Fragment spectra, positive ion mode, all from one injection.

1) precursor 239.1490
133.0867 100 C6H13O3+
89.0598 64 C4H9O2+
239.1456 41
142.0498 21
186.0217 12
111.0773 12
138.9633 12
135.9464 12
138.0881 12
151.1085 12
227.9534 12
99.0419 11
121.0590 10
181.0866 10
107.0535 10
214.0286 9
203.8836 9
107.0678 9
179.0663 9
223.0776 9
148.1084 9
188.9722 9
152.9846 8
169.9296 8
137.0811 8 C5H13O4+
177.0834 8
92.0495 8
147.9767 8
156.0744 8
202.9134 8
216.0570 8
99.1121 7
158.0146 7
214.9868 7
220.8762 7
95.0834 7
Annotation: [M+H]+ of C10H22O6; a weak lead is pentaethylene glycol, OCCOCCOCCOCCOCCO or something close to it. Eluted at 1.1 min.
Structure candidates for C10H22O6 [M+H]+, most likely first: pentaethylene glycol, OCCOCCOCCOCCOCCO (0.45); something else (0.55)

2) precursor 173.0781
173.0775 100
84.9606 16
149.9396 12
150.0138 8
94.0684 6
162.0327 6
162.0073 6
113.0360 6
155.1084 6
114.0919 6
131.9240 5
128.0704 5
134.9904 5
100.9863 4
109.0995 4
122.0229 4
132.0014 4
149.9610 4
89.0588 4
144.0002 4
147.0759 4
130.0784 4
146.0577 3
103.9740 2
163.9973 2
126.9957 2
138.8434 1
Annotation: Best ion formula, uncertain: C6H14NaO4+. This spectrum alone may not be enough to confirm it. Eluted at 1.0 min.

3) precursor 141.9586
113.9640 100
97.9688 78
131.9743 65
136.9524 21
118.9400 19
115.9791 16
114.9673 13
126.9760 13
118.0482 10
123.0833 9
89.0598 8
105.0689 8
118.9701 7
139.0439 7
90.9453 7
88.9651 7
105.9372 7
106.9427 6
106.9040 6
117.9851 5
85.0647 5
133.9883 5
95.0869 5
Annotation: Likely inorganic or metal-containing ion. Eluted at 1.0 min.

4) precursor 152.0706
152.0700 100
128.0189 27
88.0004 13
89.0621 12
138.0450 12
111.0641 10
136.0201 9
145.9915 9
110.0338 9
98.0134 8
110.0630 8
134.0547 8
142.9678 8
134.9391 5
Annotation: Best ion formula, uncertain: C8H10NO2+. Eluted at 0.9 min.

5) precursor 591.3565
133.0852 100 C6H13O3+ (piece *CCOCCOCCO)
89.0607 60
177.1130 27 C8H17O4+ (piece *CCOCCOCCOCCO)
221.1340 8
90.0627 7
503.3045 6 C22H47O12+ (piece *OCCOCCOCCOCCOCCOCCOCCOCCOCCOCCOCCO)
219.1272 5
87.0458 5
327.2081 5
309.1881 5
287.1446 4
Annotation: Likely HO-PEG13-OH, OCCOCCOCCOCCOCCOCCOCCOCCOCCOCCOCCOCCOCCO (C26H54O14, [M+H]+). This scan alone may not settle the call. Eluted at 0.9 min.
Structure candidates for C26H54O14 [M+H]+, most likely first: HO-PEG13-OH, OCCOCCOCCOCCOCCOCCOCCOCCOCCOCCOCCOCCOCCO (0.76); something else (0.24)

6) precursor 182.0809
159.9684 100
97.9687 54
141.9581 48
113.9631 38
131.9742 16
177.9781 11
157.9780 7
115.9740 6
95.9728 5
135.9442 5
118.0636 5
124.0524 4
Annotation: Best ion formula, uncertain: C9H12NO3+. Some main peaks are unassigned, so the spectrum may be mixed. Eluted at 0.9 min.

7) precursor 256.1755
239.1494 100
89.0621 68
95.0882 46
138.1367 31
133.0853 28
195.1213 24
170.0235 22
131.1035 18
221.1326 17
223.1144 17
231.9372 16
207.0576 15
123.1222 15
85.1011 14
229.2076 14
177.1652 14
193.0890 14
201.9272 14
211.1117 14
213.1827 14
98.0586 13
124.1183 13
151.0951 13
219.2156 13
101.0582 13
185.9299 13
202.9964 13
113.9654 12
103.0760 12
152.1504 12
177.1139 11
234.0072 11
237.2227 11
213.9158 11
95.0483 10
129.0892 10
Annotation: Best ion formula, uncertain: C10H26NO6+. Some main peaks are unassigned, so the spectrum may be mixed. Eluted at 1.2 min.

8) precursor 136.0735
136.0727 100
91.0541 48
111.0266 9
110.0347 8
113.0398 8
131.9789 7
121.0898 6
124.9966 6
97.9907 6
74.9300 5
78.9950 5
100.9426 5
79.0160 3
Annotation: Unknown. Eluted at 1.0 min.

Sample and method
Organism or sample type: Homo sapiens
Mass spectrometer: maXis
Run details: extract: 90% ethanol; method: RP C18 LC-MS/MS positive, maXis qTOF; material: feces (swab extract)
Dataset: AMG 500 antibiotics 09222016
